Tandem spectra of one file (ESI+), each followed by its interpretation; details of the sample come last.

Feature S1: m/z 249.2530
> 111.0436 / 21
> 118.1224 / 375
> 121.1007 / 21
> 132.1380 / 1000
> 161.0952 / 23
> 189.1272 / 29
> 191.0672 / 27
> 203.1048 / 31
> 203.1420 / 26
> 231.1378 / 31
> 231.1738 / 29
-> Fragments with one fitting formula: 132.1380 C7H18NO+, 118.1224 C6H16NO+. No confident formula. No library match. Retention 33.0 min.

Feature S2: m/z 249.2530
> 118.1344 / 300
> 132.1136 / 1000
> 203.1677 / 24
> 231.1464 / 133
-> No confident formula. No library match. Retention 33.1 min.

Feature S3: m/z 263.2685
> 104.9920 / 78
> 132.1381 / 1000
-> Best ion formula, uncertain: C14H35N2O2+. Retention 33.1 min.
Assigned peaks: 132.1381: C7H18NO+

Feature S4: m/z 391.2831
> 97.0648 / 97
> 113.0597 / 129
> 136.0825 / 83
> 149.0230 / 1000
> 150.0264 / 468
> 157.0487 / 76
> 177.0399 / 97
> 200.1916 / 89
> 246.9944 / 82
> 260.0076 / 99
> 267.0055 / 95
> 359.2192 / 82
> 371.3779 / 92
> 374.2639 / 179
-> C24H39O4+; most likely C24H38O4 as [M+H]+. No structure assigned. Class: Benzene and substituted derivatives. Retention 33.1 min.
Structure candidates for C24H38O4 [M+H]+, most likely first: Dioctyl Phthalate, CCCCCCCCOC(=O)c1ccccc1C(=O)OCCCCCCCC: 8%; Diisooctyl phthalate, CC(C)CCCCCOC(=O)c1ccccc1C(=O)OCCCCCC(C)C: 7%; Di-n-2-propylpentylphthalate, CCCC(CCC)COC(=O)c1ccccc1C(=O)OCC(CCC)CCC: 5%; something else: 80%
Assigned peaks: 157.0487: C7H9O4+; 149.0230: C8H5O3+; 113.0597: C6H9O2+; 97.0648: C6H9O+

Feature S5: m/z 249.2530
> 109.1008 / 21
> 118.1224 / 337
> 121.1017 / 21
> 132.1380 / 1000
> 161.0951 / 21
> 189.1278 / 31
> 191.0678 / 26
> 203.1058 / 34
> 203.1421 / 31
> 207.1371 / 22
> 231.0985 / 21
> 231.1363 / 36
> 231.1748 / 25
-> Fragments with one fitting formula: 132.1380 C7H18NO+, 118.1224 C6H16NO+. No confident formula. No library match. Retention 33.2 min.

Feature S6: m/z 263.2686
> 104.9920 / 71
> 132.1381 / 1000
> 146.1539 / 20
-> Best ion formula, uncertain: C14H35N2O2+. Retention 33.3 min.
Assigned peaks: 132.1381: C7H18NO+

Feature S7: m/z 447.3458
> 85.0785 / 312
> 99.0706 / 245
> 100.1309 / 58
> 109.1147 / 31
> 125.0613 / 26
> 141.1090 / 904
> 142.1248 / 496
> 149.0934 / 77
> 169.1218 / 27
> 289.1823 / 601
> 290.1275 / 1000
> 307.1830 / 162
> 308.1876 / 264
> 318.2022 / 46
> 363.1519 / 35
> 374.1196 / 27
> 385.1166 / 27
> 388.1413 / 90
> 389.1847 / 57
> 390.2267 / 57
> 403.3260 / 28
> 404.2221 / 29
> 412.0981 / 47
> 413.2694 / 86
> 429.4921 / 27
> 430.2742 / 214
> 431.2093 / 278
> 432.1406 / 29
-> Best ion formula, uncertain: C28H47O4+. A better scan would help confirm this. Much of the strong signal is not assigned to this ion. Retention 33.3 min.

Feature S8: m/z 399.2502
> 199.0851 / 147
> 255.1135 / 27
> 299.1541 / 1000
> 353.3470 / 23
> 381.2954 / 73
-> The ion is C18H40O7P+. A better scan would help confirm this. Much of the strong signal is not assigned to this ion. Retention 33.3 min.

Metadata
Mass spectrometer: LTQ Velos ETD
Method: LC-MS/MS lipidomics positive mode
Run type: pooled QC
Dataset: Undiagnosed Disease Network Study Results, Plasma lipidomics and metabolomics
